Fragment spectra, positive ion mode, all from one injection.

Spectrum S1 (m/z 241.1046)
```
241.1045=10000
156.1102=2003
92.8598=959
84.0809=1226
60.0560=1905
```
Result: Ion formula probably C8H13N6O3+. This ion alone may not settle the call. Observed at 0.6 min.
Assigned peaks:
84.0809 C5H10N+ (C3H3N5O3 lost)
241.1045 C8H13N6O3+ precursor

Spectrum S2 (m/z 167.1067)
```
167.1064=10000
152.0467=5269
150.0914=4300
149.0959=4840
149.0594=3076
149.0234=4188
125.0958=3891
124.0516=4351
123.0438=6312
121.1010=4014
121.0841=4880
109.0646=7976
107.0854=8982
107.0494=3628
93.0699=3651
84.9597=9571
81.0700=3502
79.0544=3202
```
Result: Ion formula C10H15O2+; adduct and structure open. Observed at 0.6 min.
Assigned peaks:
79.0544 C6H7+ (C4H8O2 lost)
81.0700 C6H9+ (C4H6O2 lost)
93.0699 C7H9+ (C3H6O2 lost)
107.0494 C7H7O+ (C3H8O lost)
107.0854 C8H11+ (C2H4O2 lost)
109.0646 C7H9O+ (C3H6O lost)
121.1010 C9H13+ (CH2O2 lost)
123.0438 C7H7O2+ (C3H8 lost)
124.0516 C7H8O2+•
125.0958 C8H13O+ (C2H2O lost)
149.0959 C10H13O+ (H2O lost)
167.1064 C10H15O2+ precursor

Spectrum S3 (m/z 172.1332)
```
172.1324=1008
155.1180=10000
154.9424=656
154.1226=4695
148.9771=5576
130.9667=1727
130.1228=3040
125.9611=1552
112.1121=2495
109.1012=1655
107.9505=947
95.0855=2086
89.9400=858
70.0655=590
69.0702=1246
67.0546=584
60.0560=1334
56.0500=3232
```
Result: Ion formula C9H18NO2+; adduct and structure open. Observed at 0.7 min.
Assigned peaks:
56.0500 C3H6N+ (C6H12O2 lost)
67.0546 C5H7+ (C4H11NO2 lost)
69.0702 C5H9+ (C4H9NO2 lost)
70.0655 C4H8N+ (C5H10O2 lost)
95.0855 C7H11+ (C2H7NO2 lost)
109.1012 C8H13+ (CH5NO2 lost)
112.1121 C7H14N+ (C2H4O2 lost)
130.1228 C7H16NO+ (C2H2O lost)
154.1226 C9H16NO+ (H2O lost)
172.1324 C9H18NO2+ precursor

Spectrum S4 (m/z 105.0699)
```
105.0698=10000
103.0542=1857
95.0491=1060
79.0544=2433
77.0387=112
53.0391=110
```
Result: Ion formula C8H9+; adduct and structure open. Observed at 0.7 min.

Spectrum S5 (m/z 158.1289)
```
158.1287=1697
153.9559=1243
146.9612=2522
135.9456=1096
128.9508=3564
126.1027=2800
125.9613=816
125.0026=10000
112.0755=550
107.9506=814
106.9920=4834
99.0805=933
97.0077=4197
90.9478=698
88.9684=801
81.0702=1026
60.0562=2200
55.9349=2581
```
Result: Ion formula probably C7H16N3O+. Much of the strong signal is not assigned to this ion. Observed at 0.7 min.

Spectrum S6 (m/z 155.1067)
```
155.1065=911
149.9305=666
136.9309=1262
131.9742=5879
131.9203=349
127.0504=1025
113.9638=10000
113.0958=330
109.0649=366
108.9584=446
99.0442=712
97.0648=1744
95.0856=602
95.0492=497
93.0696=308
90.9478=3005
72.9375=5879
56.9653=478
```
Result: C9H15O2+; most likely C9H14O2 as [M+H]+. No structure assigned. Much of the strong signal is not assigned to this ion. Observed at 0.7 min.

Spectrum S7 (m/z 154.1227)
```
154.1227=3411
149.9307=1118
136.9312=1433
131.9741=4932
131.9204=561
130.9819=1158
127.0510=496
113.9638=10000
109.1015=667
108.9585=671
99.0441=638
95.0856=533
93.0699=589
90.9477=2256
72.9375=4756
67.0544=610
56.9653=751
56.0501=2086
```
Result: Ion formula C9H16NO+; adduct and structure open. Much of the strong signal is not assigned to this ion. Observed at 0.7 min.

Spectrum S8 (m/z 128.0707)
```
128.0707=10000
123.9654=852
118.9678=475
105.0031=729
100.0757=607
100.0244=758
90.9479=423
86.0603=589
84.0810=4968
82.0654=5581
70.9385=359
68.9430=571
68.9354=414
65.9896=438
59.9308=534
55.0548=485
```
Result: C6H10NO2+; most likely C6H9NO2 as [M+H]+. No structure assigned. This scan alone may not settle the call. Observed at 0.7 min.
Assigned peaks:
55.0548 C4H7+ (C2H3NO2 lost)
82.0654 C5H8N+ (CH2O2 lost)
84.0810 C5H10N+ (CO2 lost)
86.0603 C4H8NO+ (C2H2O lost)
100.0757 C5H10NO+ (CO lost)
128.0707 C6H10NO2+ precursor
Structure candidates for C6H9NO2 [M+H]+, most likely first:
2,3,4,5-tetrahydropyridine-2-carboxylic acid, O=C(O)C1CCCC=N1: 0.14
other: 0.86

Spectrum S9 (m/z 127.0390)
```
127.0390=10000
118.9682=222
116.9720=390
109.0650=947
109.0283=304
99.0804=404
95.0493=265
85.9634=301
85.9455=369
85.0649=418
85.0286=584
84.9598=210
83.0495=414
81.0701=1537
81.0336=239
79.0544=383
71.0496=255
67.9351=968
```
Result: Mass differences fit H2O to 109.0283, C2H2O to 85.0286, CO2 to 83.0495, CH2O2 to 81.0336. Low-mass fragments fit 109.0283 C6H5O2+, 95.0493 C6H7O+, 85.0286 C4H5O2+, 83.0495 C5H7O+, 81.0336 C5H5O+, 79.0544 C6H7+, 71.0496 C4H7O+. Observed at 0.7 min.

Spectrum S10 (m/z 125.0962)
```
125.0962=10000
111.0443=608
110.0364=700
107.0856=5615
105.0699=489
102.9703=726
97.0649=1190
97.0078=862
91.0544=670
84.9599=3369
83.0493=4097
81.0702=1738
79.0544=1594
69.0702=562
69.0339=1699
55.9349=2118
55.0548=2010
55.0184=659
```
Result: C8H13O+; most likely C8H12O as [M+H]+. No structure assigned. Observed at 0.8 min.
Assigned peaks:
55.0184 C3H3O+ (C5H10 lost)
55.0548 C4H7+ (C4H6O lost)
69.0339 C4H5O+ (C4H8 lost)
69.0702 C5H9+ (C3H4O lost)
79.0544 C6H7+ (C2H6O lost)
81.0702 C6H9+ (C2H4O lost)
83.0493 C5H7O+ (C3H6 lost)
91.0544 C7H7+ (CH6O lost)
97.0649 C6H9O+ (C2H4 lost)
107.0856 C8H11+ (H2O lost)
125.0962 C8H13O+ precursor
Structure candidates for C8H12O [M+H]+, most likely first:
4,5,5-trimethylcyclopent-2-en-1-one, CC1C=CC(=O)C1(C)C: 0.07
5-ethyl-4-methylcyclopent-2-en-1-one, CCC1C(=O)C=CC1C: 0.05
3-Isopropyl-2-cyclopenten-1-one, CC(C)C1=CC(=O)CC1: 0.05
other: 0.83

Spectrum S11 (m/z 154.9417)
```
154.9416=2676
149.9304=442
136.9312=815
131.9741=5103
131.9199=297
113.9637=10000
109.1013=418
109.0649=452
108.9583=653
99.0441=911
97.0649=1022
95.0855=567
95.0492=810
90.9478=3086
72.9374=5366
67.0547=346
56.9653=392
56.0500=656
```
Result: Likely inorganic or metal-containing ion. This scan alone may not settle the call. Observed at 0.8 min.

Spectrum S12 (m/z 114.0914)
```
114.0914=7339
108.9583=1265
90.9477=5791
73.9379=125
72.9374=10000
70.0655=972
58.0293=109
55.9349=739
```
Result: Ion formula probably C6H12NO+. Much of the strong signal is not assigned to this ion. Observed at 0.8 min.

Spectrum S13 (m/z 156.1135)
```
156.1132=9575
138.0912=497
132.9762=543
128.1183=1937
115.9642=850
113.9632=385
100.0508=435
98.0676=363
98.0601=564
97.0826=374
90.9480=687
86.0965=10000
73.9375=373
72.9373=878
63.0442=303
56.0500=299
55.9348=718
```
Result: Ion formula probably C7H14N3O+. The call may need more than this one scan. Observed at 0.8 min.
Assigned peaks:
86.0965 C5H12N+ (C2H2N2O lost)
98.0601 C5H8NO+ (C2H6N2 lost)
100.0508 C3H6N3O+ (C4H8 lost)
128.1183 C6H14N3+ (CO lost)
156.1132 C7H14N3O+ precursor
Structure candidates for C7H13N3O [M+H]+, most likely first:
2-amino-4-butyl-1,4-dihydroimidazol-5-one, CCCCC1N=C(N)NC1=O: 0.09
2-amino-4,4-diethyl-1H-imidazol-5-one, CCC1(CC)N=C(N)NC1=O: 0.07
2-amino-4-(2-methylpropyl)-1,4-dihydroimidazol-5-one, CC(C)CC1N=C(N)NC1=O: 0.03
other: 0.81

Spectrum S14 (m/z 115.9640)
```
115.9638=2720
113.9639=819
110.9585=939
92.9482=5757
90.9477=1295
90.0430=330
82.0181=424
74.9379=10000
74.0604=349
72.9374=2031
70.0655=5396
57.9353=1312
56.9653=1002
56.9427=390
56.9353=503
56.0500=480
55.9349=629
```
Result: Likely inorganic or metal-containing ion. This scan alone may not settle the call. Observed at 0.8 min.

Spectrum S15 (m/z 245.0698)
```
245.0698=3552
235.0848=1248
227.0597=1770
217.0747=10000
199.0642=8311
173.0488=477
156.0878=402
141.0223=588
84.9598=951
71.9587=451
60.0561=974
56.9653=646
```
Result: Likely metal adduct ion. Observed at 0.8 min.

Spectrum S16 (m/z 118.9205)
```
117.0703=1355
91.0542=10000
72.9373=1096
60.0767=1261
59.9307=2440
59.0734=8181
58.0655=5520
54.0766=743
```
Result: No annotation. Observed at 0.8 min.

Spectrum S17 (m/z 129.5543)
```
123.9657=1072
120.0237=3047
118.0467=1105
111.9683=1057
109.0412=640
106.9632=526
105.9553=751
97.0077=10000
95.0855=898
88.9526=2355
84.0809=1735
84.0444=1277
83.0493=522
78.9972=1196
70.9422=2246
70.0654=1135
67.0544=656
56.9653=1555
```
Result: Unassigned. Observed at 0.9 min.

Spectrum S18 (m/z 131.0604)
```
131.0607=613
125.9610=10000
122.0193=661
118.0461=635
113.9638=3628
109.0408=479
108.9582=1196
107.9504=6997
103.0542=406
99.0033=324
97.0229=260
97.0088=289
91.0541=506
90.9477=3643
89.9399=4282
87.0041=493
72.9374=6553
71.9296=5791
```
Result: Ion formula C8H7N2+; adduct and structure open. This scan alone may not settle the call. Much of the strong signal is not assigned to this ion. Observed at 0.9 min.

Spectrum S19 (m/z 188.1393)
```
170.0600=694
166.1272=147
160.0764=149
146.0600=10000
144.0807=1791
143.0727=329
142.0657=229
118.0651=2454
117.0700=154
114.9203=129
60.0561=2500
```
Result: Ion formula probably C8H18N3O2+. This ion alone may not settle the call. Much of the strong signal is not assigned to this ion. Observed at 0.9 min.

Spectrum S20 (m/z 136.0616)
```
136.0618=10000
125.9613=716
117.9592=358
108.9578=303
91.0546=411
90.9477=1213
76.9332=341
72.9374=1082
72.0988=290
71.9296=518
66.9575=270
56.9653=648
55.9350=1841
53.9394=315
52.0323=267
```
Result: Likely inorganic or metal-containing ion. Observed at 0.9 min.

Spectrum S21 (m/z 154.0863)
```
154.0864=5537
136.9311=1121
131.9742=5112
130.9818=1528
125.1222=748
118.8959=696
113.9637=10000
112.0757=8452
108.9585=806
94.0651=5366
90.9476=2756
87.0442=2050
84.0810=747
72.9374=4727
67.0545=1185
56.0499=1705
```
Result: Ion formula C8H12NO2+; adduct and structure open. Observed at 0.9 min.

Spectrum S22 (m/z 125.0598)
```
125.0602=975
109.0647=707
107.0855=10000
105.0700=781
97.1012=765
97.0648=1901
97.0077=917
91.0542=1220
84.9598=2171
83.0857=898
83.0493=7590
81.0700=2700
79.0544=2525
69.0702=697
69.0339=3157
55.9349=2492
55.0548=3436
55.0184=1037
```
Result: C7H9O2+; most likely C7H8O2 as [M+H]+. No structure assigned. Observed at 1.0 min.
Assigned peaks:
55.0184 C3H3O+ (C4H6O lost)
55.0548 C4H7+ (C3H2O2 lost)
69.0339 C4H5O+ (C3H4O lost)
69.0702 C5H9+ (C2O2 lost)
79.0544 C6H7+ (CH2O2 lost)
81.0700 C6H9+ (CO2 lost)
83.0493 C5H7O+ (C2H2O lost)
97.0648 C6H9O+ (CO lost)
125.0602 C7H9O2+ precursor

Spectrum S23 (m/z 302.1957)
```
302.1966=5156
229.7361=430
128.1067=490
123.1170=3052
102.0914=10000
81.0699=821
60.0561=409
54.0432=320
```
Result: [M+H]+ of C15H27NO5; best candidate, uncertain: CC1(C)CC(OC(=O)CCC(=O)O)CC(C)(C)N1CCO. Observed at 1.0 min.
Assigned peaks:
81.0699 C6H9+
102.0914 C5H12NO+
123.1170 C9H15+ (C6H13NO5 lost)
128.1067 C7H14NO+ (C8H14O4 lost)
302.1966 C15H28NO5+ precursor
Structure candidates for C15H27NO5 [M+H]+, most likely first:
CC1(C)CC(OC(=O)CCC(=O)O)CC(C)(C)N1CCO: 0.65
CC1(C)CC(O)CC(C)(C)N1CCOC(=O)CCC(=O)O: 0.05
CCON1C(C)(C)CC(OC(=O)CCC(=O)O)CC1(C)C: 0.04
CC(O)N1C(C)(C)CC(OC(=O)CCC(=O)O)CC1(C)C: 0.03
other: 0.23

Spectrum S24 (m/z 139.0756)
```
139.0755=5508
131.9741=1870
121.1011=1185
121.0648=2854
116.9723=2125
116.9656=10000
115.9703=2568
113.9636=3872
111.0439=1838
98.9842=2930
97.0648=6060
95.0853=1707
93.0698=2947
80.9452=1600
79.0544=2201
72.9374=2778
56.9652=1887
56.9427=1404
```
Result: Ion formula C8H11O2+; adduct and structure open. Much of the strong signal is not assigned to this ion. Observed at 1.0 min.

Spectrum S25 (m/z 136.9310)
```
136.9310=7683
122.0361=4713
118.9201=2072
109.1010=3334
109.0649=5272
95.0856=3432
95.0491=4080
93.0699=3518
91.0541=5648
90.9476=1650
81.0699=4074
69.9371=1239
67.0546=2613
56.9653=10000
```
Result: Mass differences fit H2O to 118.9201, HPO3 to 56.9653. Observed at 1.0 min.

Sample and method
Source given for the study: environmental samples
Acquired on: Q Exactive
Study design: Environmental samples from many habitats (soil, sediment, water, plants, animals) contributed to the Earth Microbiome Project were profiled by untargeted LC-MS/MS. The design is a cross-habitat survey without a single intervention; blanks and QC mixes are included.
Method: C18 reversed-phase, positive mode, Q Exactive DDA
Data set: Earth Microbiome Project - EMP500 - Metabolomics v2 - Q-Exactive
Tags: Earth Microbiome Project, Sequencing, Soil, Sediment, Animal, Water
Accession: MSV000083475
